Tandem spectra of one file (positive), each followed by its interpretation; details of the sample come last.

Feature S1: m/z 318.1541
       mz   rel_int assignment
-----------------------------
  57.0343        41  C3H5O+
  61.0292        81 C2H5O2+
  69.0342       150  C4H5O+
  71.0499        33
  73.0291        26
  81.0341        53  C5H5O+
  85.0289       999 C4H5O2+
  87.0447        36
  91.0395        52 C3H7O3+
  93.0703        31
  97.0288       187 C5H5O2+
  99.0443        44 C5H7O2+
 109.0286        96 C6H5O2+
 121.0648       774  C8H9O+
 127.0390       230 C6H7O3+
 145.0493       332 C6H9O4+
 159.0801        56 C11H11O+
 163.0601        93 C6H11O5+
 179.0709        29
 180.0863        64 C6H14NO5+
 187.0750       181 C12H11O2+
 205.0862       158 C12H13O3+
 229.0853        62 C14H13O3+ (loss of H11NO4)
 247.0957        50 C14H15O4+ (loss of H9NO3)
 265.1056        74
 268.3354        23
 301.1274        48 C14H21O7+ (loss of NH3)
 318.1535        35 precursor
Result: [M+NH4]+ of C14H20O7; a weak lead is Salidroside, OCC1OC(OCCc2ccc(O)cc2)C(O)C(O)C1O or something close to it. Likely class: Organooxygen compounds. Estimated probability 0.69. Observed at 0.8 min.
Candidates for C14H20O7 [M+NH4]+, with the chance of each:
- Salidroside, OCC1OC(OCCc2ccc(O)cc2)C(O)C(O)C1O (69%)
- OCCc1ccc(OC2OC(CO)C(O)C(O)C2O)cc1 (9%)
- something else (22%)

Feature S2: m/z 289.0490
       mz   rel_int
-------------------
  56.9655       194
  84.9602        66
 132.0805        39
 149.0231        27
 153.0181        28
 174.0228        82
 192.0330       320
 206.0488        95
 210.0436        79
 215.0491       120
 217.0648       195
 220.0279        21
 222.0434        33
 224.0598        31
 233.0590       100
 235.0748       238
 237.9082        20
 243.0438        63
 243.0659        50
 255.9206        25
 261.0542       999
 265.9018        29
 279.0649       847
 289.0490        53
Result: Precursor loses CO to 261.0542, C2H2O3 to 215.0491. Observed at 0.8 min.

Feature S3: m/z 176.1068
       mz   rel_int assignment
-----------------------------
  67.0548        32
  95.0494        77 C6H7O+ (loss of C5H7N)
  97.0080        36
  97.0288       109
  98.0604        53 C5H8NO+ (loss of C6H6)
 105.0338       999 C7H5O+ (loss of C4H9N)
 106.9918        29
 122.0602        61 C7H8NO+ (loss of C4H6)
 123.0438        37
 125.0026       120
 134.0597        86 C8H8NO+ (loss of C3H6)
 140.0703       283
 141.0542        91
 158.0808       147
 159.0641        28
 176.1068       630 precursor
Result: Ion formula probably C11H14NO+. Estimated probability 0.86. Observed at 0.8 min.

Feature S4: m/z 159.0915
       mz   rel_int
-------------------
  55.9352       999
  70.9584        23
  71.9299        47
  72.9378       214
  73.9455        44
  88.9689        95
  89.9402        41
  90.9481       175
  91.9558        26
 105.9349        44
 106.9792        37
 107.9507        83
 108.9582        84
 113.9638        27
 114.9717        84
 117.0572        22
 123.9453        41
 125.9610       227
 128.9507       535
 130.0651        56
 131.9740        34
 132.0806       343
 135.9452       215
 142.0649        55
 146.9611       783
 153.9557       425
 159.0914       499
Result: Likely inorganic or metal-containing ion. Estimated probability 0.80. Observed at 0.8 min.

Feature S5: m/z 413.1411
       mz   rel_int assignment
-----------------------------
  53.0113        21
 101.0011        23
 108.0537        25
 120.0656        92 C4H10NO3+ from *NC(C(=O)O)C(C)O
 135.8851        28
 136.0617       999 C5H6N5+ protonated adenine
 162.0408       581
 180.8654        25
 228.0633        28
 266.1349        26
 275.1781        28
 281.0991       509 C10H13N6O4+ from *n1cnc2c(NC(=O)NC(C(=O)O)C(C)O)ncnc21
 413.1411       221 precursor
Result: [M+H]+ of C15H20N6O8, probably N6-Threonylcarbamoyladenosine, CC(O)C(NC(=O)Nc1ncnc2c1ncn2C1OC(CO)C(O)C1O)C(=O)O. Likely class: Purine nucleosides. Estimated probability 0.76. Observed at 0.8 min.
Candidates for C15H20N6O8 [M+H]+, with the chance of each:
- N6-Threonylcarbamoyladenosine, CC(O)C(NC(=O)Nc1ncnc2c1ncn2C1OC(CO)C(O)C1O)C(=O)O (76%)
- something else (24%)

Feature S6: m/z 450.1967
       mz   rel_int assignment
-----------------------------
  57.0343       129  C3H5O+
  61.0292       201 C2H5O2+
  69.0342       234  C4H5O+
  73.0291       939 C3H5O2+
  85.0290       999 C4H5O2+
  97.0288       632 C5H5O2+
 109.0285        75 C6H5O2+
 115.0390       324 C5H7O3+
 121.0648       505  C8H9O+
 127.0389       370 C6H7O3+
 133.0494       369 C5H9O4+
 145.0494       476 C6H9O4+
 145.0643       115 C10H9O+
 163.0598       177 C6H11O5+
 175.0752       170 C11H11O2+
 187.0751       242 C12H11O2+
 205.0856       184 C12H13O3+
 217.0861       227 C13H13O3+
 229.0862        66 C14H13O3+
 235.0965       121 C13H15O4+
 241.0710        59 C11H13O6+
 247.0964       102 C14H15O4+
 253.1060        75
 259.0806       161 C11H15O7+
 265.1064        60
 295.1016       148 C11H19O9+
 301.1281        76 C14H21O7+
 450.1973       212 precursor
Result: [M+NH4]+ of C19H28O11; a weak lead is OCC1OC(OCCc2ccc(O)cc2)C(OC2OCC(O)C(O)C2O)C(O)C1O or something close to it. Likely class: Organooxygen compounds. Estimated probability 0.52. Observed at 0.8 min.
Candidates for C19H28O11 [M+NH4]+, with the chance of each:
- OCC1OC(OCCc2ccc(O)cc2)C(OC2OCC(O)C(O)C2O)C(O)C1O (29%)
- OCCc1ccc(OC2OC(COC3OCC(O)C(O)C3O)C(O)C(O)C2O)cc1 (9%)
- Oc1ccc(CCOC2OC(COC3OCC(O)C(O)C3O)C(O)C(O)C2O)cc1 (8%)
- Darendoside A, OCC1OC(OCCc2ccc(O)cc2)C(OC2OCC(O)(CO)C2O)C(O)C1O (3%)
- something else (51%)

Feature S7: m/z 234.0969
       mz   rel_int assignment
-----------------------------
  55.0550        88   C4H7+
  71.0135        23
  72.0815       887 C4H10N+
  81.0703        24
  89.0238        42 C3H5O3+
  96.0813        27
  98.0240       145 C4H4NO2+
 110.0241       125 C5H4NO2+
 116.0344        81 C4H6NO3+
 118.0863        36
 124.0757       102 C7H10NO+
 125.0596        22
 142.0862       197 C7H12NO2+ (loss of C2H4O4)
 152.0705       642 C8H10NO2+ (loss of CH6O4)
 170.0809       889 C8H12NO3+ (loss of CH2O2 + H2O)
 188.0915       999 C8H14NO4+ (loss of CH2O2)
 198.0760        40 C9H12NO4+ (loss of 2 H2O)
 216.0866       120 C9H14NO5+ (loss of H2O)
 234.0969        33 precursor
Result: Tentatively CC(C)C(NC(=O)C(O)CC(=O)O)C(=O)O (C9H15NO6, [M+H]+). Likely class: Carboxylic acids and derivatives. Estimated probability 0.56. Observed at 0.8 min.
Candidates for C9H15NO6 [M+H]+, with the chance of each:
- CC(C)C(NC(=O)C(O)CC(=O)O)C(=O)O (56%)
- CC(C)C(NC(=O)CC(O)C(=O)O)C(=O)O (15%)
- something else (29%)

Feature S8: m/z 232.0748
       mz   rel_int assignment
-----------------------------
  56.9656        24
  57.0707       138 C4H9+ from *C(C)(C)C
  84.0815       139 C5H10N+
 111.0918        31
 116.9989        25
 158.0745       286 C6H12N3S+ (loss of C2H2O3)
 163.0384        26
 170.0744       372 C7H12N3S+ (loss of CH2O3)
 173.0615       999
 186.0694        47 C7H12N3OS+ (loss of CH2O2)
 188.0848       109 C7H14N3OS+ (loss of CO2)
 190.0642       167 C6H12N3O2S+ (loss of C2H2O)
 214.0639       184 C8H12N3O2S+ (loss of H2O)
 232.0746       171 precursor
Result: [M+H]+ of C8H13N3O3S, probably 2-[(5-tert-butyl-1H-1,2,4-triazol-3-yl)sulfinyl]acetic acid, CC(C)(C)c1nc(S(=O)CC(=O)O)n[nH]1. Likely class: Thioethers. Estimated probability 0.77. Observed at 0.8 min.
Candidates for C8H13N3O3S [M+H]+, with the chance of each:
- 2-[(5-tert-butyl-1H-1,2,4-triazol-3-yl)sulfinyl]acetic acid, CC(C)(C)c1nc(S(=O)CC(=O)O)n[nH]1 (77%)
- something else (23%)

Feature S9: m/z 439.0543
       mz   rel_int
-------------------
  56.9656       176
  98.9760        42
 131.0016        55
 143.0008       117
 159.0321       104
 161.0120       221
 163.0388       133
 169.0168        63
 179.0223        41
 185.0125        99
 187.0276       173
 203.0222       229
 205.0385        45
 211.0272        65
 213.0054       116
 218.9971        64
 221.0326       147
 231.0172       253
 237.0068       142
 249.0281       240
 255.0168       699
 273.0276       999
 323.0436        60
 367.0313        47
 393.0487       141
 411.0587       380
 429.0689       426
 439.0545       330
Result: Likely metal adduct ion. Estimated probability 0.85. Observed at 0.9 min.

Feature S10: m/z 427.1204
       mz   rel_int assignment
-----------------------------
  91.9689        20
 109.9752        10
 116.9807         9
 145.0278        26 C9H5O2+
 151.0389        27 C8H7O3+
 177.0544       152 C10H9O3+
 185.0421        21 C6H10NaO5+
 250.0444        13
 264.0597        29 C11H13NaO6+•
 265.0677       135 C11H14NaO6+
 343.1652        37
 367.0993        13 C15H20NaO9+ (loss of C2H4O2)
 376.3472        15
 419.3052        10
 427.1202       999 precursor
Result: Likely formula C17H24O11 ([M+Na]+, ion C17H24NaO11+). Estimated probability 0.81. Observed at 0.9 min.

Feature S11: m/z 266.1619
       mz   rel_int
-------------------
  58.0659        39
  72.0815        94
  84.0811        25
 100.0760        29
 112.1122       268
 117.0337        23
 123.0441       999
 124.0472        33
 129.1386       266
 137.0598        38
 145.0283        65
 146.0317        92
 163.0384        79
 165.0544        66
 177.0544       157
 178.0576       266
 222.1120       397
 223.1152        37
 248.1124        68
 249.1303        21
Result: Small ions: 129.1386 C7H17N2+, 112.1122 C7H14N+, 72.0815 C4H10N+. Observed at 0.9 min.

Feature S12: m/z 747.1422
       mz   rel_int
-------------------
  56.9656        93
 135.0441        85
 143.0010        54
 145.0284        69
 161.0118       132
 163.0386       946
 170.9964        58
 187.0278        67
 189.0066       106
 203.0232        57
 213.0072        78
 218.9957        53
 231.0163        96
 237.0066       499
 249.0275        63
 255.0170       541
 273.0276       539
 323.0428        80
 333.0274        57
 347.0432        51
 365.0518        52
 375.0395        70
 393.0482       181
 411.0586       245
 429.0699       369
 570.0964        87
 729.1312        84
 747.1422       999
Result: Formula candidates: C22H39N2O22S2+ (96% of fragment height). Observed at 0.9 min.

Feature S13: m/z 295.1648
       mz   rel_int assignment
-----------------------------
  72.0815        43 C4H10N+ from *CCCCN
  84.0448        24
  85.0290        68 C4H5O2+
  89.1077        29
  91.0548        51 C7H7+ benzyl/tropylium
  97.0287        23
 119.0493       133  C8H7O+
 120.0810        89 C8H10N+
 147.0439       196 C9H7O2+ coumaroyl acylium
 166.0859        37
 175.0388       497
 207.0649       999 C11H11O4+ from *C(=O)C=Cc1cc(OC)c(O)c(OC)c1
 278.1390        39
 295.1644       203 precursor
Result: [M+H]+ of C15H22N2O4, probably Sinapoylputrescine, COc1cc(C=CC(=O)NCCCCN)cc(OC)c1O. Estimated probability 0.72. Observed at 0.9 min.
Candidates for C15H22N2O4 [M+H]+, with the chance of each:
- Sinapoylputrescine, COc1cc(C=CC(=O)NCCCCN)cc(OC)c1O (72%)
- something else (28%)

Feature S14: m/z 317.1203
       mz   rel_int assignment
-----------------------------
  82.0275        10
 155.0675       124 C6H12NaO3+
 163.0394        28 C9H7O3+
 185.0415       114 C6H10NaO5+
 203.0524        63 C6H12NaO6+
 317.1199       999 precursor
Result: Likely formula C12H22O8 ([M+Na]+, ion C12H22NaO8+). Estimated probability 0.73. Observed at 0.9 min.
Candidates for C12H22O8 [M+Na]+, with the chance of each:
- CC(CCC(=O)O)COC1OC(CO)C(O)C(O)C1O (24%)
- CC(C)(C)C(O)C(=O)OC1OC(CO)C(O)C(O)C1O (in silico) (3%)
- something else (73%)

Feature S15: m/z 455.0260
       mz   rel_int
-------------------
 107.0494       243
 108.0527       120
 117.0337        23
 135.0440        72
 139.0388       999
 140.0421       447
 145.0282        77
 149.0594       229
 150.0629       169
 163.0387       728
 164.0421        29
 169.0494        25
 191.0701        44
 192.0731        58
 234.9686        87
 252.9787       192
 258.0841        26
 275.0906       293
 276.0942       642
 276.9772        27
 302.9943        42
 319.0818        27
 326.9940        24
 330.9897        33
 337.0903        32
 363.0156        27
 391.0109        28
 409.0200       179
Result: Precursor loses CH2O2 to 409.0200. Small ions: 107.0494 C7H7O+. Observed at 0.9 min.

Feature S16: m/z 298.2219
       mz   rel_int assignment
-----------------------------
  57.0343        73  C3H5O+
  61.0112        54
  69.0705       242   C5H9+
  75.0445       217 C3H7O2+
  91.9691       122
  93.0552       374 C3H9O3+
 136.0615       213
 161.1171       218 C8H17O3+
 253.1641       999 C11H25O6+ (loss of C2H7N)
Result: Ion formula probably C13H32NO6+. Estimated probability 0.53. Observed at 0.9 min.

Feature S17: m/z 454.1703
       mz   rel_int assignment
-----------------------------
 107.0494       289  C7H7O+
 139.0388       999 C7H7O3+
 149.0595       297 C9H9O2+
 163.0388        34
 169.0493        29
 191.0701        87 C11H11O3+
 257.0804        26
 275.0907       728 C15H15O5+
Result: [M+NH4]+ of C21H24O10; probably OCC1OC(Oc2cc(O)c3c(c2)OC(c2ccc(O)cc2)C(O)C3)C(O)C(O)C1O or a near isomer. Likely class: Flavonoids. Estimated probability 0.90. Observed at 0.9 min.
Candidates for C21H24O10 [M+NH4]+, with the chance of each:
- OCC1OC(Oc2cc(O)c3c(c2)OC(c2ccc(O)cc2)C(O)C3)C(O)C(O)C1O (25%)
- O=C(Cc1ccc(O)cc1)Cc1c(O)cc(O)cc1OC1OC(CO)C(O)C(O)C1O (4%)
- something else (71%)

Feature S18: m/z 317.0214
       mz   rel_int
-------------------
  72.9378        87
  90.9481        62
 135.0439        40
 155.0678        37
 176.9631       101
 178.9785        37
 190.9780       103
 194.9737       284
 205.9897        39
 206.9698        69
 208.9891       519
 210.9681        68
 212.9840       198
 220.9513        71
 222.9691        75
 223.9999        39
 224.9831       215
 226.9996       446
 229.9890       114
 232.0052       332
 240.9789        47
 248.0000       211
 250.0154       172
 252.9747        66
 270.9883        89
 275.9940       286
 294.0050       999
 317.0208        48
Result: Likely iron adduct ion: FeC13H13N2O4+. Estimated probability 0.85. Observed at 1.0 min.

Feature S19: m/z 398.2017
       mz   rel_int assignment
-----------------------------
  55.0186        53  C3H3O+
  57.0344       160  C3H5O+
  61.0291       166 C2H5O2+
  69.0343       296  C4H5O+
  69.0706       402   C5H9+
  73.0291       914 C3H5O2+
  81.0340        67  C5H5O+
  85.0290       999 C4H5O2+
  87.0446        37
  91.0393        78 C3H7O3+
  97.0289       603 C5H5O2+
  99.0441        50 C5H7O2+
 109.0287        72 C6H5O2+
 111.0807        45 C7H11O+
 115.0391       382 C5H7O3+
 127.0389       427 C6H7O3+
 133.0495       478 C5H9O4+
 145.0493       583 C6H9O4+
 163.0597       277 C6H11O5+
 201.1116        52 C10H17O4+
 217.0712        45 C9H13O6+
 223.0597        73
 231.1216        38
 241.0706        62
 259.0808       247
 277.0923        40
 295.1016       394 C11H19O9+
 398.1993        44 precursor
Result: [M+NH4]+ of C16H28O10; a weak lead is C=C(C)CCOC1OC(COC2OCC(O)C(O)C2O)C(O)C(O)C1O or something close to it. Likely class: Fatty Acyls. Estimated probability 0.52. Observed at 1.0 min.

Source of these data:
Species: Solanum tuberosum
MS platform: Orbitrap
This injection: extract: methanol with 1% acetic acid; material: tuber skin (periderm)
